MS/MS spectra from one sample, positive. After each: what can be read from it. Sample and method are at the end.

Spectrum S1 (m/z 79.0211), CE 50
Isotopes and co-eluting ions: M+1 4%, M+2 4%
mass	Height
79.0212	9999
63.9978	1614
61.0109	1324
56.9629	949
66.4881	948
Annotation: Likely Dimethyl sulfoxide, C[S+](C)[O-] (C2H6OS, [M+H]+). tR 9.2 min.
Peak assignments: m/z 61.0109 C2H5S+ | m/z 79.0212 C2H7OS+ (precursor)
Candidates for C2H6OS [M+H]+, with the chance of each: Dimethyl sulfoxide, C[S+](C)[O-], p=0.86 | something else, p=0.14

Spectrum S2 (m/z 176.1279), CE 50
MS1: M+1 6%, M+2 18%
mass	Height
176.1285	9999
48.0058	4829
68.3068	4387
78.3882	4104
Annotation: Ion formula C8H18NO3+; adduct and structure open. This scan alone may not settle the call. Some main peaks are unassigned, so the spectrum may be mixed. tR 9.2 min.

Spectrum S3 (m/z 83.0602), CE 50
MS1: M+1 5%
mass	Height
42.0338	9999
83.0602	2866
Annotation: Ion formula C4H7N2+; adduct and structure open. This scan alone may not settle the call. tR 9.3 min.
Peak assignments: m/z 42.0338 C2H4N+ | m/z 83.0602 C4H7N2+ (precursor)

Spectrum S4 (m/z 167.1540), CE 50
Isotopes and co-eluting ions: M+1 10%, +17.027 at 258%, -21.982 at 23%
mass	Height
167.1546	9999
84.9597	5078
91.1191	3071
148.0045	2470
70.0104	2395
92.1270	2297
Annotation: Tentative composition C10H19N2+. Some main peaks are unassigned, so the spectrum may be mixed. tR 9.3 min.

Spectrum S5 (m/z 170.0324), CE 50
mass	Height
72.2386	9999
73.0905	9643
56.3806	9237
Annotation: Ion formula C4H9KN3O2+; adduct and structure open. Another ion of the same compound would help confirm this. Some main peaks are unassigned, so the spectrum may be mixed. The spectrum may be mixed. tR 9.3 min.

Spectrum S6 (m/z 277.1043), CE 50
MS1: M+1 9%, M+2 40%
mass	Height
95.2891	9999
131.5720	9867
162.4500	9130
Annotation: Tentative composition C10H22KO6+. Another ion of the same compound would help confirm this. Some main peaks are unassigned, so the spectrum may be mixed. tR 9.3 min.

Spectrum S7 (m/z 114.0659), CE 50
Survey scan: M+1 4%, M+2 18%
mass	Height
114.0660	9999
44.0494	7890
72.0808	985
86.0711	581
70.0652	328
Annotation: Likely Creatinine, CN1CC(=O)NC1=N (C4H7N3O, [M+H]+). Likely class: Carboxylic acids and derivatives. tR 9.3 min.
Peak assignments: m/z 44.0494 C2H6N+ | m/z 86.0711 C3H8N3+ | m/z 114.0660 C4H8N3O+ (precursor)
Candidates for C4H7N3O [M+H]+, with the chance of each: Creatinine, CN1CC(=O)NC1=N, p=0.87 | something else, p=0.13

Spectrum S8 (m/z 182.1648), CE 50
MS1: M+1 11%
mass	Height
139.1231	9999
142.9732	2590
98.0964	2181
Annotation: C10H20N3+; most likely C10H19N3 as [M+H]+. No structure assigned. tR 9.3 min.
Peak assignments: m/z 98.0964 C6H12N+ | m/z 139.1231 C8H15N2+

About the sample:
Species: Homo sapiens (uninfected)
Mass spectrometer: Thermo Orbitrap Exploris 240
Time: 8 h
Health: uninfected
Treatment: vehicle (DMSO)
Material: red blood cells
Sample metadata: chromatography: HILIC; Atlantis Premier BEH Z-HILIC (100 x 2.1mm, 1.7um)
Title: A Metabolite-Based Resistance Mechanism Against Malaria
